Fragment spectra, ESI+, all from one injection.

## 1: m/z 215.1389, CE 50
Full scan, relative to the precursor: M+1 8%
m/z: 70.065 Int.: 100 (C4H8N+)
m/z: 72.081 Int.: 8 (C4H10N+)
m/z: 116.071 Int.: 7 (C5H10NO2+ (loss of C5H9NO))
m/z: 215.139 Int.: 4 (C10H19N2O3+ precursor)
Annotation?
Likely H-Pro-Val-OH, CC(C)C(NC(=O)C1CCCN1)C(=O)O or a close isomer (C10H18N2O3, [M+H]+). Class: Carboxylic acids and derivatives. Confidence 0.78. It comes off at 4.9 min.
Possible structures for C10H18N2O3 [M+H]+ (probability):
  H-Pro-Val-OH, CC(C)C(NC(=O)C1CCCN1)C(=O)O: 0.78
  not listed: 0.22

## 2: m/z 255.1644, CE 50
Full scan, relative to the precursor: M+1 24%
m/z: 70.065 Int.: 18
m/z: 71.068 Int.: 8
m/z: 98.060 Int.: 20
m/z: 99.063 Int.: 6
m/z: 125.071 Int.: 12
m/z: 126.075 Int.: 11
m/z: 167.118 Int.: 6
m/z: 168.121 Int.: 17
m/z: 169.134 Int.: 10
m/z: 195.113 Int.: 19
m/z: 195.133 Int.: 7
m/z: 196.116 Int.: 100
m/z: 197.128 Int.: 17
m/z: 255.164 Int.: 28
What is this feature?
The ion is C11H20N5O2+. The selected precursor is its M+1 isotope peak. It comes off at 4.9 min.

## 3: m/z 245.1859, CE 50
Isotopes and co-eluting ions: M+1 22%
m/z: 69.070 Int.: 10 (C5H9+)
m/z: 70.065 Int.: 14 (C4H8N+)
m/z: 84.081 Int.: 4 (C5H10N+)
m/z: 86.096 Int.: 100 (C5H12N+)
m/z: 91.054 Int.: 5 (C7H7+)
m/z: 98.060 Int.: 8 (C5H8NO+)
m/z: 120.081 Int.: 5 (C8H10N+)
m/z: 217.133 Int.: 7
Which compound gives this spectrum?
[M+H]+ of C12H24N2O3; a weak lead is H-Leu-Ile-OH, CCC(C)C(NC(=O)C(N)CC(C)C)C(=O)O or something close to it. Class: Carboxylic acids and derivatives. Confidence 0.56. It comes off at 4.9 min.

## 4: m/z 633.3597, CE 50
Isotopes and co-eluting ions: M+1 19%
m/z: 70.065 Int.: 100 (C4H8N+)
m/z: 72.081 Int.: 11 (C4H10N+)
m/z: 85.084 Int.: 9
m/z: 125.953 Int.: 8
m/z: 127.087 Int.: 33 (C6H11N2O+)
m/z: 155.082 Int.: 17 (C7H11N2O2+)
m/z: 190.133 Int.: 9 (C11H16N3+)
m/z: 193.028 Int.: 11
m/z: 263.139 Int.: 12 (C14H19N2O3+)
m/z: 333.192 Int.: 12 (C17H25N4O3+)
m/z: 354.364 Int.: 10
m/z: 534.277 Int.: 14
What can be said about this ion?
Likely formula C31H48N6O8 ([M+H]+, ion C31H49N6O8+). Class: Polypeptides. Confidence 0.88. It comes off at 4.9 min.

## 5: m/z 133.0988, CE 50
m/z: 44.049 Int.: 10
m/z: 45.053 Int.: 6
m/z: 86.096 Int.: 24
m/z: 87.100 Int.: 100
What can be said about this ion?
Small ions: 86.096 C5H12N+, 44.049 C2H6N+. The spectrum may be mixed. It comes off at 4.9 min.

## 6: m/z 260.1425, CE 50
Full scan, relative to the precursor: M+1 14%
m/z: 56.049 Int.: 8 (C3H6N+)
m/z: 61.011 Int.: 6 (C2H5S+)
m/z: 67.054 Int.: 6 (C5H7+)
m/z: 84.044 Int.: 13 (C4H6NO+)
m/z: 84.081 Int.: 27 (C5H10N+)
m/z: 85.039 Int.: 5 (C3H5N2O+)
m/z: 94.065 Int.: 3
m/z: 104.053 Int.: 4
m/z: 111.055 Int.: 10 (C5H7N2O+)
m/z: 111.092 Int.: 4 (C6H11N2+)
m/z: 112.076 Int.: 7 (C6H10NO+)
m/z: 122.096 Int.: 4 (C8H12N+)
m/z: 124.076 Int.: 3
m/z: 129.102 Int.: 5 (C6H13N2O+)
m/z: 139.050 Int.: 6 (C6H7N2O2+)
m/z: 139.087 Int.: 43 (C7H11N2O+)
m/z: 150.091 Int.: 4 (C9H12NO+)
m/z: 159.058 Int.: 3
m/z: 167.082 Int.: 5 (C8H11N2O2+ (loss of C3H11NS))
m/z: 167.118 Int.: 17 (C9H15N2O+ (loss of C2H7NOS))
m/z: 177.102 Int.: 7 (C10H13N2O+ (loss of CH9NOS))
m/z: 195.113 Int.: 100 (C10H15N2O2+ (loss of CH7NS))
m/z: 215.121 Int.: 4
m/z: 243.116 Int.: 49 (C11H19N2O2S+ (loss of NH3))
m/z: 260.143 Int.: 11 (C11H22N3O2S+ precursor)
What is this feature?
Likely formula C11H21N3O2S ([M+H]+, ion C11H22N3O2S+). Confidence 0.87. It comes off at 5.0 min.

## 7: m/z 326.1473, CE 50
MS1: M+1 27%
m/z: 70.065 Int.: 100 (C4H8N+)
m/z: 82.065 Int.: 9 (C5H8N+)
m/z: 84.081 Int.: 26 (C5H10N+)
m/z: 86.097 Int.: 9 (C5H12N+)
m/z: 98.060 Int.: 7 (C5H8NO+)
m/z: 183.149 Int.: 15 (C10H19N2O+)
m/z: 191.837 Int.: 7
m/z: 314.383 Int.: 7
What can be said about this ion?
Likely formula C13H25N3O4 ([M+K]+, ion C13H25KN3O4+). This ion alone may not settle the call. Confidence 0.85. It comes off at 5.0 min.

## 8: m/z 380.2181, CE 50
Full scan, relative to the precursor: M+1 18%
m/z: 55.054 Int.: 6 (C4H7+)
m/z: 72.081 Int.: 57 (C4H10N+)
m/z: 91.054 Int.: 9 (C7H7+)
m/z: 119.049 Int.: 11 (C8H7O+)
m/z: 136.076 Int.: 100 (C8H10NO+)
m/z: 235.145 Int.: 11 (C13H19N2O2+)
m/z: 281.149 Int.: 5 (C14H21N2O4+ (loss of C5H9NO))
Best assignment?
[M+H]+ of C19H29N3O5; a weak lead is Tyr-Val-Val, CC(C)C(NC(=O)C(NC(=O)C(N)Cc1ccc(O)cc1)C(C)C)C(=O)O or something close to it. Confidence 0.52. It comes off at 5.0 min.
Possible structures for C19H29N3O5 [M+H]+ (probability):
  Val-tyr-val, CC(C)C(N)C(=O)NC(Cc1ccc(O)cc1)C(=O)NC(C(=O)O)C(C)C: 0.23
  Tyr-Val-Val, CC(C)C(NC(=O)C(NC(=O)C(N)Cc1ccc(O)cc1)C(C)C)C(=O)O: 0.07
  not listed: 0.70

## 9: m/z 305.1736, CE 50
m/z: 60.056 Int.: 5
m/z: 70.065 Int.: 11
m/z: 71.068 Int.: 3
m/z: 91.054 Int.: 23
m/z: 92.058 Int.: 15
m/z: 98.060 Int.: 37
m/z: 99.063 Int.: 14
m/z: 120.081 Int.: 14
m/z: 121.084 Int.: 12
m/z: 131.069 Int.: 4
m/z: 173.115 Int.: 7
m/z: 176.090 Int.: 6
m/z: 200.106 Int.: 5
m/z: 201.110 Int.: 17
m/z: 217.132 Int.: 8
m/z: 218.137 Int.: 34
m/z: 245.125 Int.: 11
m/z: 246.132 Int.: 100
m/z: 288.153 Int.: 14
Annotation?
Small ions: 120.081 C8H10N+, 98.060 C5H8NO+, 91.054 C7H7+, 70.065 C4H8N+. The spectrum may be mixed. It comes off at 5.0 min.

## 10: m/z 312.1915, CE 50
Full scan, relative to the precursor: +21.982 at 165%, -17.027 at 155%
m/z: 70.065 Int.: 100 (C4H8N+)
m/z: 72.081 Int.: 6 (C4H10N+)
m/z: 107.049 Int.: 11 (C7H7O+)
m/z: 116.071 Int.: 14 (C5H10NO2+)
m/z: 120.081 Int.: 6 (C8H10N+)
m/z: 132.081 Int.: 3
m/z: 169.133 Int.: 31 (C9H17N2O+)
m/z: 197.128 Int.: 3
m/z: 221.163 Int.: 3
What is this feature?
[M+H]+ of C15H25N3O4; a weak lead is Pro-Val-Pro, CC(C)C(NC(=O)C1CCCN1)C(=O)N1CCCC1C(=O)O or something close to it. Class: Carboxylic acids and derivatives. Confidence 0.64. It comes off at 5.0 min.
Possible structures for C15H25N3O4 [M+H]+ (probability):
  Pro-Val-Pro, CC(C)C(NC(=O)C1CCCN1)C(=O)N1CCCC1C(=O)O: 0.64
  Val-pro-pro, CC(C)C(N)C(=O)N1CCCC1C(=O)N1CCCC1C(=O)O: 0.06
  not listed: 0.30

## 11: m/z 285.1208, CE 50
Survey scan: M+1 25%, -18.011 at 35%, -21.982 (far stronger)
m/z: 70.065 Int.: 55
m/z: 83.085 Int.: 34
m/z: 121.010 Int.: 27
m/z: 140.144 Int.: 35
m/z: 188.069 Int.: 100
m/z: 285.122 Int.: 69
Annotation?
Best ion formula, uncertain: C14H18N2NaO3+. A better scan would help confirm this. It comes off at 5.0 min.

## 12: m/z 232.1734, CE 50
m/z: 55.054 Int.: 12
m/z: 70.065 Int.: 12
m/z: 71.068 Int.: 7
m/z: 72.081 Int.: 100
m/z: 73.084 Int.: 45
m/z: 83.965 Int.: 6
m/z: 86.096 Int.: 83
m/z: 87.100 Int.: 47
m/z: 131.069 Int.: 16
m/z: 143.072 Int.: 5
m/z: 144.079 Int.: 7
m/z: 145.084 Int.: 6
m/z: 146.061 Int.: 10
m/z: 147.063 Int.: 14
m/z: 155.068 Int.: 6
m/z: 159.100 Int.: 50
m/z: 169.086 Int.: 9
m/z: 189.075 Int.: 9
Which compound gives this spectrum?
[M+H]+ of C11H22N2O3; a weak lead is ValylIsoleucine, CCC(C)C(NC(=O)C(N)C(C)C)C(=O)O or something close to it. Class: Carboxylic acids and derivatives. The selected precursor is its M+1 isotope peak. Confidence 0.51. It comes off at 5.0 min.

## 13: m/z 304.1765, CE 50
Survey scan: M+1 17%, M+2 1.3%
m/z: 60.056 Int.: 5
m/z: 70.065 Int.: 10 (C4H8N+)
m/z: 71.049 Int.: 3
m/z: 91.054 Int.: 31 (C7H7+)
m/z: 98.060 Int.: 44 (C5H8NO+)
m/z: 120.081 Int.: 23 (C8H10N+)
m/z: 130.065 Int.: 6 (C9H8N+)
m/z: 172.112 Int.: 10 (C12H14N+)
m/z: 175.086 Int.: 9 (C10H11N2O+)
m/z: 200.107 Int.: 19 (C13H14NO+)
m/z: 217.133 Int.: 44 (C13H17N2O+ (loss of C2H5N3O))
m/z: 244.143 Int.: 4 (C14H18N3O+ (loss of CH4N2O))
m/z: 245.128 Int.: 100 (C14H17N2O2+ (loss of CH5N3))
m/z: 287.150 Int.: 11 (C15H19N4O2+ (loss of NH3))
m/z: 304.177 Int.: 40 (C15H22N5O2+ precursor)
What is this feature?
Likely N=C(N)NCCCC1NC(=O)C(Cc2ccccc2)NC1=O or a close isomer (C15H21N5O2, [M+H]+). Class: Carboxylic acids and derivatives. Confidence 0.77. It comes off at 5.0 min.
Possible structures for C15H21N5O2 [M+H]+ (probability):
  N=C(N)NCCCC1NC(=O)C(Cc2ccccc2)NC1=O: 0.77
  not listed: 0.23

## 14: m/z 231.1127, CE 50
m/z: 55.054 Int.: 15 (C4H7+)
m/z: 69.070 Int.: 8 (C5H9+)
m/z: 70.065 Int.: 12 (C4H8N+)
m/z: 71.068 Int.: 5
m/z: 72.081 Int.: 100 (C4H10N+)
m/z: 86.096 Int.: 80
m/z: 118.065 Int.: 3
m/z: 130.065 Int.: 10 (C9H8N+ indolylmethyl (quinolinium))
m/z: 143.073 Int.: 7
m/z: 144.080 Int.: 3
m/z: 146.060 Int.: 7 (C9H8NO+ (loss of C4H7NO))
m/z: 158.096 Int.: 23 (C11H12N+ (loss of C2H3NO2))
m/z: 168.081 Int.: 7 (C12H10N+ (loss of CH5NO2))
m/z: 188.070 Int.: 4
Identity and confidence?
Likely Tetrahydroharman-3-carboxylic acid, CC1NC(C(=O)O)Cc2c1[nH]c1ccccc21 (C13H14N2O2, [M+H]+). Confidence 0.83. The spectrum may be mixed. It comes off at 5.0 min.
Possible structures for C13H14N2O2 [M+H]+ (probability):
  Tetrahydroharman-3-carboxylic acid, CC1NC(C(=O)O)Cc2c1[nH]c1ccccc21: 0.83
  not listed: 0.17

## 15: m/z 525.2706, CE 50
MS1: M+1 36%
m/z: 70.065 Int.: 100 (C4H8N+)
m/z: 127.087 Int.: 22 (C6H11N2O+)
m/z: 270.114 Int.: 25 (C19H14N2+•)
m/z: 381.084 Int.: 14
m/z: 392.282 Int.: 15 (C26H36N2O+•)
m/z: 463.137 Int.: 16
What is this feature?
Best ion formula, uncertain: C28H37N4O6+. Confidence 0.73. It comes off at 5.0 min.

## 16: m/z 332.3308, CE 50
m/z: 56.049 Int.: 6 (C3H6N+)
m/z: 58.065 Int.: 44 (C3H8N+)
m/z: 60.044 Int.: 3
m/z: 69.070 Int.: 6 (C5H9+)
m/z: 72.081 Int.: 15 (C4H10N+)
m/z: 74.060 Int.: 14
m/z: 84.044 Int.: 4
m/z: 86.096 Int.: 67 (C5H12N+)
m/z: 91.054 Int.: 100 (C7H7+)
m/z: 101.071 Int.: 6
m/z: 142.122 Int.: 5
m/z: 158.060 Int.: 4
m/z: 173.128 Int.: 9
m/z: 175.087 Int.: 4
m/z: 185.165 Int.: 5
m/z: 187.144 Int.: 26
m/z: 240.268 Int.: 25 (C16H34N+ (loss of C7H8))
m/z: 332.331 Int.: 50 (C23H42N+ precursor)
Which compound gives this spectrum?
Likely Benzyl-dimethyl-tetradecylammonium, CCCCCCCCCCCCCC[N+](C)(C)Cc1ccccc1 or a close isomer (C23H42N, [M]+). Confidence 0.73. The spectrum may be mixed. It comes off at 5.0 min.
Possible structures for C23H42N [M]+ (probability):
  Benzyl-dimethyl-tetradecylammonium, CCCCCCCCCCCCCC[N+](C)(C)Cc1ccccc1: 0.73
  not listed: 0.27

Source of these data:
Acquired on: Thermo Orbitrap Exploris 240
Run type: pooled QC
This injection: material: Bacterial cells
Title: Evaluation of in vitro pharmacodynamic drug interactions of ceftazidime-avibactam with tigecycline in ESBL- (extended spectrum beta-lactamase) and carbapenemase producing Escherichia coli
